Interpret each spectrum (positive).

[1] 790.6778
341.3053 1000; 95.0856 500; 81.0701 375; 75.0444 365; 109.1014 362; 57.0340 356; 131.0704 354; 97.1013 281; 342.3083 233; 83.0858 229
C45H92NO9+; most likely C45H88O9 as [M+NH4]+. No structure assigned. Likely class: Glycerolipids. (p = 0.89). Elutes at 6.2 min.
Peak assignments: m/z 57.0340 C3H5O+; m/z 75.0444 C3H7O2+; m/z 81.0701 C6H9+; m/z 83.0858 C6H11+; m/z 95.0856 C7H11+; m/z 97.1013 C7H13+; m/z 109.1014 C8H13+; m/z 131.0704 C6H11O3+; m/z 341.3053 C21H41O3+

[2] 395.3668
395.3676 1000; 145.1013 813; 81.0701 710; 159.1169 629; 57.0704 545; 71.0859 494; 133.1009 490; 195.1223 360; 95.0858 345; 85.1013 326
C29H47+; most likely C29H50O2 as [M+H-2H2O]+. No structure assigned. Likely class: Steroids and steroid derivatives. (p = 0.85). Elutes at 6.2 min.
Peak assignments: m/z 57.0704 C4H9+; m/z 71.0859 C5H11+; m/z 81.0701 C6H9+; m/z 85.1013 C6H13+; m/z 95.0858 C7H11+; m/z 133.1009 C10H13+; m/z 145.1013 C11H13+; m/z 159.1169 C12H15+; m/z 395.3676 precursor

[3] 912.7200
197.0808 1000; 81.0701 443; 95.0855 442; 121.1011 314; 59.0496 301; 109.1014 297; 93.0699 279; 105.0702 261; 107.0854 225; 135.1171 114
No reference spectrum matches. No confident formula. By mass alone: 135.1171 C10H15+, 121.1011 C9H13+, 109.1014 C8H13+, 107.0854 C8H11+, 105.0702 C8H9+, 95.0855 C7H11+, 93.0699 C7H9+, 81.0701 C6H9+, 59.0496 C3H7O+. Elutes at 6.1 min.

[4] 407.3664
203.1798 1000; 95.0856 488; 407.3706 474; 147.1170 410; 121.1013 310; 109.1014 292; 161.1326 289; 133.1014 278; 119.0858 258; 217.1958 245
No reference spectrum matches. Tentative formulas, best first: C30H47+ (score 0.53, explains 89%). Under C30H47+: peaks explained: 217.1958 C16H25+, 203.1798 C15H23+, 161.1326 C12H17+, 147.1170 C11H15+, 133.1014 C10H13+, 121.1013 C9H13+, 119.0858 C9H11+, 109.1014 C8H13+, 95.0856 C7H11+. Elutes at 6.1 min.

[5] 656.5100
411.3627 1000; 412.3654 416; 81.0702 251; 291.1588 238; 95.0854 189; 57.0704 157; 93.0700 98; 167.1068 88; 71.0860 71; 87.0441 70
Best ion formula, uncertain: C37H70NO8+. A better scan would help confirm this. Elutes at 6.1 min.

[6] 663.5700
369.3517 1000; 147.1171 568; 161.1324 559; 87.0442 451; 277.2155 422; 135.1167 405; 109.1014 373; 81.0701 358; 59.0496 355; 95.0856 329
Tentatively CCCc1oc(CCCCCCCCC(=O)OC2CCC3(C)C(=CCC4C3CCC3(C)C(C(C)CCCC(C)C)CCC43)C2)c(C)c1C or a related isomer (C45H74O3, [M+H]+). Likely class: Steroids and steroid derivatives. (p = 0.51). Elutes at 6.1 min.
Peak assignments: m/z 59.0496 C3H7O+; m/z 81.0701 C6H9+; m/z 87.0442 C4H7O2+; m/z 95.0856 C7H11+; m/z 109.1014 C8H13+; m/z 135.1167 C10H15+; m/z 147.1171 C11H15+; m/z 161.1324 C12H17+; m/z 277.2155 C18H29O2+; m/z 369.3517 C27H45+

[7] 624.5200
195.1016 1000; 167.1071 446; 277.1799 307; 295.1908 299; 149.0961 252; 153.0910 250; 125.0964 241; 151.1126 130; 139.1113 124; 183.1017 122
Best ion formula, uncertain: C37H70NO6+. (p = 0.52). Elutes at 6.5 min.
Peak assignments: m/z 125.0964 C8H13O+; m/z 139.1113 C9H15O+; m/z 149.0961 C10H13O+; m/z 151.1126 C10H15O+; m/z 153.0910 C9H13O2+; m/z 167.1071 C10H15O2+; m/z 183.1017 C10H15O3+; m/z 195.1016 C11H15O3+; m/z 277.1799 C17H25O3+; m/z 295.1908 C17H27O4+

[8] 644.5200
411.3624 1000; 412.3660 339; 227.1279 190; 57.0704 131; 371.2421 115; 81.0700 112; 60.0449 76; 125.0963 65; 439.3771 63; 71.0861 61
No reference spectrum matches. No confident formula. By mass alone: 81.0700 C6H9+, 71.0861 C5H11+, 60.0449 C2H6NO+, 57.0704 C4H9+. Elutes at 6.2 min.

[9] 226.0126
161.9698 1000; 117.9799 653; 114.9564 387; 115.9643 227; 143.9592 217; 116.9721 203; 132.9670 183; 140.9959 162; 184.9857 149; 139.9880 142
Likely inorganic or metal-containing ion. (p = 0.80). Elutes at 6.4 min.

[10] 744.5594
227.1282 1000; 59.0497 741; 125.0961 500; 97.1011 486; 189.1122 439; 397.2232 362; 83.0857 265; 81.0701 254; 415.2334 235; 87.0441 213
Best ion formula, uncertain: C41H78NO10+. Elutes at 6.0 min.
Peak assignments: m/z 59.0497 C3H7O+; m/z 81.0701 C6H9+; m/z 83.0857 C6H11+; m/z 87.0441 C4H7O2+; m/z 97.1011 C7H13+; m/z 125.0961 C8H13O+; m/z 189.1122 C9H17O4+; m/z 227.1282 C12H19O4+; m/z 397.2232 C21H33O7+; m/z 415.2334 C21H35O8+

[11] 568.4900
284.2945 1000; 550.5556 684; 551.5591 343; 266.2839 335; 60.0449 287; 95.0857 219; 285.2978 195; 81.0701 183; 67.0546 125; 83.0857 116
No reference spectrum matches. No confident formula. By mass alone: 95.0857 C7H11+, 83.0857 C6H11+, 81.0701 C6H9+, 67.0546 C5H7+, 60.0449 C2H6NO+. Elutes at 6.2 min.

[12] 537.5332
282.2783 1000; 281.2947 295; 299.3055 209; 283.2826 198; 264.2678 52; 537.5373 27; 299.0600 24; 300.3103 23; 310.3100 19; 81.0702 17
Tentatively N-[2-(hexadecanoylamino)ethyl]hexadecanamide, CCCCCCCCCCCCCCCC(=O)NCCNC(=O)CCCCCCCCCCCCCCC or a related isomer (C34H68N2O2, [M+H]+). Likely class: Fatty Acyls. (p = 0.68). Elutes at 6.5 min.
Possible structures for C34H68N2O2 [M+H]+ (probability): N-[2-(hexadecanoylamino)ethyl]hexadecanamide, CCCCCCCCCCCCCCCC(=O)NCCNC(=O)CCCCCCCCCCCCCCC (68%); not listed (32%)
Peak assignments: m/z 264.2678 C18H34N+; m/z 281.2947 C18H37N2+; m/z 282.2783 C18H36NO+; m/z 299.3055 C18H39N2O+; m/z 537.5373 precursor

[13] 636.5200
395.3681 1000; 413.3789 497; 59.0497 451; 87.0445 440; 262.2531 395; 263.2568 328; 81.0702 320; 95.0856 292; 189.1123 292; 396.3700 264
Best ion formula, uncertain: C38H70NO6+. (p = 0.81). Elutes at 6.0 min.
Peak assignments: m/z 59.0497 C3H7O+; m/z 81.0702 C6H9+; m/z 87.0445 C4H7O2+; m/z 95.0856 C7H11+; m/z 189.1123 C9H17O4+; m/z 262.2531 C18H32N+; m/z 413.3789 C29H49O+

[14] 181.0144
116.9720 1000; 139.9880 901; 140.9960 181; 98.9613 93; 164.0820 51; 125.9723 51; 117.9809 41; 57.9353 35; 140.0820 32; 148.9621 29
Likely inorganic or metal-containing ion. (p = 0.80). Elutes at 6.3 min.

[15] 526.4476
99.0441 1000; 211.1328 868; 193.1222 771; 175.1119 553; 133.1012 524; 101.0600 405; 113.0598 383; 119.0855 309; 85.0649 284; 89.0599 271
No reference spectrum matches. No confident formula. By mass alone: 133.1012 C10H13+, 119.0855 C9H11+, 89.0599 C4H9O2+. Elutes at 6.1 min.

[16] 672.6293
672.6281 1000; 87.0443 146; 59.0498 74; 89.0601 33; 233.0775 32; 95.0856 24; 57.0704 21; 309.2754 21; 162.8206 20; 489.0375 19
A weak lead: Cer 42:1;O2, C42H83NO3, [M+Na]+. Another ion of the same compound would help confirm this. (p = 0.55). Elutes at 6.4 min.
Peak assignments: m/z 57.0704 C4H9+; m/z 59.0498 C3H7O+; m/z 87.0443 C4H7O2+; m/z 95.0856 C7H11+; m/z 309.2754 C18H38NaO2+; m/z 672.6281 precursor

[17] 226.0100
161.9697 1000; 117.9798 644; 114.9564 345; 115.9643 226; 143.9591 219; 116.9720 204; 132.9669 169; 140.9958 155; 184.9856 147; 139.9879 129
Likely inorganic or metal-containing ion. (p = 0.80). Elutes at 6.2 min.

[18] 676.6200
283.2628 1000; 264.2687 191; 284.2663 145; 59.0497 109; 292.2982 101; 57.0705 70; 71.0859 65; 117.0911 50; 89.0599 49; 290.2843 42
Probably Cer 41:0;O3, C41H83NO4, as [M+Na]+. Another ion of the same compound would help confirm this. (p = 0.74). Elutes at 6.2 min.
Peak assignments: m/z 57.0705 C4H9+; m/z 59.0497 C3H7O+; m/z 71.0859 C5H11+; m/z 117.0911 C6H13O2+; m/z 264.2687 C18H34N+; m/z 283.2628 C18H35O2+; m/z 290.2843 C20H36N+

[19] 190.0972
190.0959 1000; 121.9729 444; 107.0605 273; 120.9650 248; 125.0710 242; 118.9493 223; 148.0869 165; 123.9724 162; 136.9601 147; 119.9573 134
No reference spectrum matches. No confident formula. Losses from the precursor: C2H2O to 148.0869. By mass alone: 107.0605 C6H7N2+. Elutes at 6.3 min.

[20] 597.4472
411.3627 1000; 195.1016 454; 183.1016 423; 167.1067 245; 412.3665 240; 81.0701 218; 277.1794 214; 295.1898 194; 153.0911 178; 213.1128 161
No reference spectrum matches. No confident formula. By mass alone: 81.0701 C6H9+. Elutes at 6.1 min.

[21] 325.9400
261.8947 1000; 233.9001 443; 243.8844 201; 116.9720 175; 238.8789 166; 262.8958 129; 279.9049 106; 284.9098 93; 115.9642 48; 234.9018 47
Likely inorganic or metal-containing ion. (p = 0.80). Elutes at 6.2 min.

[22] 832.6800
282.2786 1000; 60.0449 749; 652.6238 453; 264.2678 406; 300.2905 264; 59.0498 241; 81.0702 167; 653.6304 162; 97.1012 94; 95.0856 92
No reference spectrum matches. No confident formula. By mass alone: 97.1012 C7H13+, 95.0856 C7H11+, 81.0702 C6H9+, 60.0449 C2H6NO+, 59.0498 C3H7O+. Elutes at 6.1 min.

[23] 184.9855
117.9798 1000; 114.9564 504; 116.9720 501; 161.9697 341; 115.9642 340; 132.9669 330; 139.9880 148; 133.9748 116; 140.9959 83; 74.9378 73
Likely inorganic or metal-containing ion. (p = 0.80). Elutes at 6.2 min.

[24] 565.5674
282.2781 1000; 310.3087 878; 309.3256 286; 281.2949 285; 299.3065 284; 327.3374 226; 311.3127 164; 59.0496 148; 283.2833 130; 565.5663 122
Likely N-[2-(hexadecanoylamino)ethyl]octadecanamide, CCCCCCCCCCCCCCCCCC(=O)NCCNC(=O)CCCCCCCCCCCCCCC or a close isomer (C36H72N2O2, [M+H]+). Likely class: Fatty Acyls. (p = 0.73). Elutes at 6.4 min.
Possible structures for C36H72N2O2 [M+H]+ (probability): N-[2-(hexadecanoylamino)ethyl]octadecanamide, CCCCCCCCCCCCCCCCCC(=O)NCCNC(=O)CCCCCCCCCCCCCCC (73%); not listed (27%)
Peak assignments: m/z 59.0496 C3H7O+; m/z 281.2949 C18H37N2+; m/z 282.2781 C18H36NO+; m/z 299.3065 C18H39N2O+; m/z 309.3256 C20H41N2+; m/z 310.3087 C20H40NO+; m/z 327.3374 C20H43N2O+; m/z 565.5663 precursor

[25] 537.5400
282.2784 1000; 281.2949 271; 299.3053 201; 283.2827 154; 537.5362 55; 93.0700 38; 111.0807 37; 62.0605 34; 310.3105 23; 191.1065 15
Likely N-[2-(hexadecanoylamino)ethyl]hexadecanamide, CCCCCCCCCCCCCCCC(=O)NCCNC(=O)CCCCCCCCCCCCCCC or a close isomer (C34H68N2O2, [M+H]+). Likely class: Fatty Acyls. (p = 0.71). Elutes at 6.1 min.
Possible structures for C34H68N2O2 [M+H]+ (probability): N-[2-(hexadecanoylamino)ethyl]hexadecanamide, CCCCCCCCCCCCCCCC(=O)NCCNC(=O)CCCCCCCCCCCCCCC (71%); 2-hexyl-N-[2-(2-hexyldecanoylamino)ethyl]decanamide, CCCCCCCCC(CCCCCC)C(=O)NCCNC(=O)C(CCCCCC)CCCCCCCC (4%); not listed (25%)
Peak assignments: m/z 281.2949 C18H37N2+; m/z 282.2784 C18H36NO+; m/z 299.3053 C18H39N2O+; m/z 537.5362 precursor

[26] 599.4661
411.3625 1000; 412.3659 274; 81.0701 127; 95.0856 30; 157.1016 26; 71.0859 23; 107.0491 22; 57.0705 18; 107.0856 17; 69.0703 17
C38H63O5+; most likely C38H62O5 as [M+H]+. No structure assigned. Likely class: Steroids and steroid derivatives. (p = 0.79). Elutes at 6.2 min.
Possible structures for C38H62O5 [M+H]+ (probability): CCC(CCC(C)C1CCC2C3C(=O)C=C4CC(OC(=O)CCCCCCCC(=O)O)CCC4(C)C3CCC12C)C(C)C (in silico) (13%); CCCCCCCCCCCCC=CC12C(=O)OC3(C)OC4(C)OC(=O)C(=CC1CCCCCCCCCCCC)C4C32 (6%); not listed (81%)
Peak assignments: m/z 81.0701 C6H9+; m/z 411.3625 C29H47O+ (C9H16O4 lost)

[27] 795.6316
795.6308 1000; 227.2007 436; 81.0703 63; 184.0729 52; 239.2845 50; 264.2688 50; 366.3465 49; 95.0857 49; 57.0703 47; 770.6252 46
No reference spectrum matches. No confident formula. By mass alone: 95.0857 C7H11+, 81.0703 C6H9+, 57.0703 C4H9+. Elutes at 6.4 min.

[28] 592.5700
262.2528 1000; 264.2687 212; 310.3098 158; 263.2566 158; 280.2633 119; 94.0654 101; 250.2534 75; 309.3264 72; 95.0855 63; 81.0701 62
A weak lead: Cer 38:2;O2, C38H73NO3, [M+H]+. (p = 0.66). Elutes at 6.2 min.
Peak assignments: m/z 81.0701 C6H9+; m/z 94.0654 C6H8N+; m/z 95.0855 C7H11+; m/z 250.2534 C17H32N+; m/z 262.2528 C18H32N+; m/z 264.2687 C18H34N+; m/z 280.2633 C18H34NO+; m/z 310.3098 C20H40NO+

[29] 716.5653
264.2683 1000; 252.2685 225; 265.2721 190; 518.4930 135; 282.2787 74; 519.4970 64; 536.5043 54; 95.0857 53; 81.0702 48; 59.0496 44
Probably HexCer 34:1;O3, C40H77NO9, as [M+H]+. (p = 0.73). Elutes at 6.1 min.
Peak assignments: m/z 59.0496 C3H7O+; m/z 81.0702 C6H9+; m/z 95.0857 C7H11+; m/z 252.2685 C17H34N+; m/z 264.2683 C18H34N+; m/z 282.2787 C18H36NO+; m/z 518.4930 C34H64NO2+ (C6H14O7 lost); m/z 536.5043 C34H66NO3+ (C6H12O6 lost)

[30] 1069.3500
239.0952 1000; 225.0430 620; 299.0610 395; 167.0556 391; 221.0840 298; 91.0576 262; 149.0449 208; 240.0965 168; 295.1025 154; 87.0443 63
Likely siloxane background ion. (p = 0.95). Elutes at 6.3 min.

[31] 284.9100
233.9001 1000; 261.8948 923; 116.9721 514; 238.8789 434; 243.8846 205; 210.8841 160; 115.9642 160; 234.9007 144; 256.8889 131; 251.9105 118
Likely inorganic or metal-containing ion. (p = 0.80). Elutes at 6.0 min.

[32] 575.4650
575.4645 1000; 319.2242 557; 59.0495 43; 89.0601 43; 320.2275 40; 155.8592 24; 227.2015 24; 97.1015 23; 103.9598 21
C34H64NaO5+; most likely C34H64O5 as [M+Na]+. No structure assigned. Another ion of the same compound would help confirm this. (p = 0.80). Elutes at 6.5 min.
Peak assignments: m/z 59.0495 C3H7O+; m/z 97.1015 C7H13+; m/z 227.2015 C14H27O2+; m/z 319.2242 C18H32NaO3+; m/z 575.4645 precursor

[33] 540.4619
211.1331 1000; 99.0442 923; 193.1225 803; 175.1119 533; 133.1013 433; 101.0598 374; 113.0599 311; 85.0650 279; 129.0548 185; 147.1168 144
Best ion formula, uncertain: C32H62NO5+. (p = 0.58). Elutes at 6.2 min.
Peak assignments: m/z 85.0650 C5H9O+; m/z 99.0442 C5H7O2+; m/z 101.0598 C5H9O2+; m/z 113.0599 C6H9O2+; m/z 129.0548 C6H9O3+; m/z 133.1013 C10H13+; m/z 147.1168 C11H15+; m/z 175.1119 C12H15O+; m/z 193.1225 C12H17O2+; m/z 211.1331 C12H19O3+

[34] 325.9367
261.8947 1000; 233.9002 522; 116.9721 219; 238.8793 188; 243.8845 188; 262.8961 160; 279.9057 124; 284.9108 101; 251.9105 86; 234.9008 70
Likely inorganic or metal-containing ion. (p = 0.80). Elutes at 6.0 min.

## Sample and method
Organism: Homo sapiens
Acquired on: Q Exactive
This injection: method: C18 reverse phase, positive ESI, Q Exactive; extract: ethanol-water (9:1); material: feces; time: day 2
Tags: SEED, untargeted metabolomics, fecal
